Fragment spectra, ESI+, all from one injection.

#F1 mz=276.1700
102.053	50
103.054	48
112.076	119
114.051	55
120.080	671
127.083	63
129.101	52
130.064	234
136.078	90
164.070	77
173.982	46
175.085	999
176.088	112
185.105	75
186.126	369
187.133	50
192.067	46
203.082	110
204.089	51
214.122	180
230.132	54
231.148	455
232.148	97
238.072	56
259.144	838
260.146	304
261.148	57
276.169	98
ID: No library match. No confident formula. Mass differences fit NH3 to 259.144, CH3NO to 231.148. Low-mass fragments fit 120.080 C8H10N+, 112.076 C6H10NO+. Commonly read as 120.080 (phenylalanine immonium), though other structures fit. Elutes at 2.7 min.

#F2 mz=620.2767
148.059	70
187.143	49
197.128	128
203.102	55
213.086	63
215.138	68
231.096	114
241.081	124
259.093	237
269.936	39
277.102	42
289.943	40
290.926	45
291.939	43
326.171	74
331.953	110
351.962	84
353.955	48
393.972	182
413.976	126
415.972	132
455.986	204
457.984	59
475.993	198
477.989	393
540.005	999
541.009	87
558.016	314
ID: Ion C25H42N5O13+, likely [M+H]+ of C25H41N5O13; structure open. Much of the strong signal is not assigned to this ion. Elutes at 2.7 min.

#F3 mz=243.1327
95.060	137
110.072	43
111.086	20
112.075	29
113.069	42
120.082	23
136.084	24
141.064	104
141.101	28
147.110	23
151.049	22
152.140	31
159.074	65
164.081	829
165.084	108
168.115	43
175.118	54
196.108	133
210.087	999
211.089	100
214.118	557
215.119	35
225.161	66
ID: Tentative composition C11H19N2O4+. This scan alone may not settle the call. Elutes at 2.7 min.

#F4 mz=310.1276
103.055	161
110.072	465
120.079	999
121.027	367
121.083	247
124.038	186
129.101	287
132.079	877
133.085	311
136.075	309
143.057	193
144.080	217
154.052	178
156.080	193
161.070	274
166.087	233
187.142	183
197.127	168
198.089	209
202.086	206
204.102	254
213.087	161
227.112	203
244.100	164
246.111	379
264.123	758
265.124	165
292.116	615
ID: Ion C15H20NO6+, likely [M+H]+ of C15H19NO6; structure open. Elutes at 2.7 min.
Peak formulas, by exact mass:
- 103.055 C8H7+
- 120.079 C8H10N+
- 121.027 C7H5O2+
- 124.038 C6H6NO2+
- 132.079 C9H10N+
- 136.075 C8H10NO+
- 144.080 C10H10N+
- 156.080 C11H10N+
- 246.111 C14H16NO3+ (CH2O2 + H2O lost)
- 264.123 C14H18NO4+ (CH2O2 lost)
- 292.116 C15H18NO5+ (H2O lost)

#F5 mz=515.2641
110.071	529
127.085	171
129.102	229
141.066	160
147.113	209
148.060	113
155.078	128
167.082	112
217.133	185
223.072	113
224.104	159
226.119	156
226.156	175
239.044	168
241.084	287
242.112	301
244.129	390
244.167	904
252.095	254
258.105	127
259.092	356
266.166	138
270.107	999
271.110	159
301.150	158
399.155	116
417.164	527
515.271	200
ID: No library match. No confident formula. Low-mass fragments fit 129.102 C6H13N2O+. Elutes at 2.8 min.

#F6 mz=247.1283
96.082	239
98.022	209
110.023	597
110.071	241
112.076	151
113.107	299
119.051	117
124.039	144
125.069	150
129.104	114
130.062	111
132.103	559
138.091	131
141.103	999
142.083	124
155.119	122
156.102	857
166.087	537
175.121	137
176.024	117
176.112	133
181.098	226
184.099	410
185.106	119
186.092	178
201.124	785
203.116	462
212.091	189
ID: Tentative composition C10H19N2O5+. This scan alone may not settle the call. Elutes at 2.8 min.

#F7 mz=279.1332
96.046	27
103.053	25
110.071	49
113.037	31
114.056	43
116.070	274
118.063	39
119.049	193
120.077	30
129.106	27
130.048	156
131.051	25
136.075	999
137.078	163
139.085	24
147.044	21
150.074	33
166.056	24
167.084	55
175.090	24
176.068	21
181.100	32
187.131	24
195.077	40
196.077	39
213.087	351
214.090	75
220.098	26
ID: Ion C14H19N2O4+, likely [M+H]+ of C14H18N2O4; structure open. Likely class: Carboxylic acids and derivatives. This scan alone may not settle the call. Elutes at 2.8 min.
Peak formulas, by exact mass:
- 116.070 C5H10NO2+
- 119.049 C8H7O+
- 136.075 C8H10NO+
- 167.084 C13H11+
- 213.087 C9H13N2O4+ (C5H6 lost)

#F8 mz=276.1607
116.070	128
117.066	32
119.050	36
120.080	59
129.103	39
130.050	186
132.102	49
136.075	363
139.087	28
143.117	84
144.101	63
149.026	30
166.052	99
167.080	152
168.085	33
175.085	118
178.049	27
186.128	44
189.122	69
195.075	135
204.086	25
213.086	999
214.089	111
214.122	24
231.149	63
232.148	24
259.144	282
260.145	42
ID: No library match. No confident formula. Low-mass fragments fit 144.101 C7H14NO2+, 130.050 C5H8NO3+, 116.070 C5H10NO2+. Elutes at 2.8 min.

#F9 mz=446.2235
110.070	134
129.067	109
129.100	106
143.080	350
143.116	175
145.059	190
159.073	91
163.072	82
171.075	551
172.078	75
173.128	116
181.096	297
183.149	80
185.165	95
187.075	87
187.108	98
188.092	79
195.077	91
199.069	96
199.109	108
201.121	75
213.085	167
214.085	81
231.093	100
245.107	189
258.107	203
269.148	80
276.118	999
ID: Tentative composition C18H32N5O8+. The call may need more than this one scan. Elutes at 2.8 min.
Peak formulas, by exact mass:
- 143.080 C6H11N2O2+
- 163.072 C5H11N2O4+
- 171.075 C7H11N2O3+
- 173.128 C8H17N2O2+
- 181.096 C9H13N2O2+
- 183.149 C10H19N2O+
- 185.165 C10H21N2O+
- 187.075 C12H11O2+
- 188.092 C9H10N5+
- 199.109 C12H13N3+•
- 213.085 C9H13N2O4+
- 214.085 C13H12NO2+
- 231.093 C4H15N4O7+
- 258.107 C10H16N3O5+
- 269.148 C13H21N2O4+
- 276.118 C10H18N3O6+

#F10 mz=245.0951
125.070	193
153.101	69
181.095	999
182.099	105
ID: [M+H]+ of C10H16N2O3S; a weak lead is Cyclo(L-Pro-OMet), C[S+]([O-])CCC1NC(=O)C2CCCN2C1=O or something close to it. Elutes at 2.9 min.
Chance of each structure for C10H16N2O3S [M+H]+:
- Cyclo(L-Pro-OMet), C[S+]([O-])CCC1NC(=O)C2CCCN2C1=O 0.63
- none of these 0.37
Peak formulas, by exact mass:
- 125.070 C6H9N2O+
- 153.101 C8H13N2O+ (C2H4O2S lost)
- 181.095 C9H13N2O2+ (CH4OS lost)

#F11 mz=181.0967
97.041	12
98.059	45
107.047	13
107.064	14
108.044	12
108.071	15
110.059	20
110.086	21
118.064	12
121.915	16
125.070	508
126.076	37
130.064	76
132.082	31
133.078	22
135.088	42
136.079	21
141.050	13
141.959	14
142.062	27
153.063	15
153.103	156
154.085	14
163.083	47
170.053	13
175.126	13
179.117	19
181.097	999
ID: Composition C9H13N2O2+; not identified further. This scan alone may not settle the call. Elutes at 2.9 min.
Peak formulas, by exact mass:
- 98.059 C5H8NO+ (C4H5NO lost)
- 125.070 C6H9N2O+ (C3H4O lost)
- 181.097 C9H13N2O2+ precursor

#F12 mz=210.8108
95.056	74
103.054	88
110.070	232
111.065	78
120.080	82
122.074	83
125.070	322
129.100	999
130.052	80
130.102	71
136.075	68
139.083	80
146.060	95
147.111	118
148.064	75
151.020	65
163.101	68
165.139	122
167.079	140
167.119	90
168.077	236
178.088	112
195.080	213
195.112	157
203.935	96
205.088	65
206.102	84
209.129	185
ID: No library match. No confident formula. Elutes at 2.9 min.

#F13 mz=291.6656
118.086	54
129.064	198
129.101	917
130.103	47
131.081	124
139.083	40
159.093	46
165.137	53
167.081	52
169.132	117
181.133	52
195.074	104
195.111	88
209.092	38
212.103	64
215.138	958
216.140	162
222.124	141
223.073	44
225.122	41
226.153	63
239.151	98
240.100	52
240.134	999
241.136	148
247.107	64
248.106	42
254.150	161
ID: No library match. No confident formula. Elutes at 2.9 min.

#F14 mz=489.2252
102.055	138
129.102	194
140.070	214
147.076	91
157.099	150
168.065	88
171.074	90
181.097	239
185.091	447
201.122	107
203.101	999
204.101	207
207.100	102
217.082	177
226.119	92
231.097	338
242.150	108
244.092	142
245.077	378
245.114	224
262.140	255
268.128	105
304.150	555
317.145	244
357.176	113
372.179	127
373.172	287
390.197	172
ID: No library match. No confident formula. Low-mass fragments fit 168.065 C8H10NO3+, 140.070 C7H10NO2+, 129.102 C6H13N2O+, 102.055 C4H8NO2+. Elutes at 3.0 min.

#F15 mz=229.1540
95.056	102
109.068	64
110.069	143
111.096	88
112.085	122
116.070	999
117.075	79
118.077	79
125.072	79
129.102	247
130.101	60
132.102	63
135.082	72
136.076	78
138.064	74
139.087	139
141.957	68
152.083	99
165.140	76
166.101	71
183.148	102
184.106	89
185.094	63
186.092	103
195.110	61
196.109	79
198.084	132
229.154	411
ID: Tentative composition C11H21N2O3+. Likely class: Carboxylic acids and derivatives. Elutes at 3.0 min.
Peak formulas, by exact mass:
- 116.070 C5H10NO2+
- 129.102 C6H13N2O+
- 132.102 C6H14NO2+ (C5H7NO lost)
- 183.148 C10H19N2O+ (CH2O2 lost)
- 229.154 C11H21N2O3+ precursor

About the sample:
MS platform: maXis
Study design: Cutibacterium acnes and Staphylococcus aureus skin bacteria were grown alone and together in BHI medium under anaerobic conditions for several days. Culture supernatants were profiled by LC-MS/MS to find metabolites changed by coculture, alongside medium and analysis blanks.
This injection: extract: methanol-water (4:1); time: day 10; medium: BHI broth, anaerobic; run type: medium control
Dataset: C.acnes and S.aureus BHI coculture
Keywords: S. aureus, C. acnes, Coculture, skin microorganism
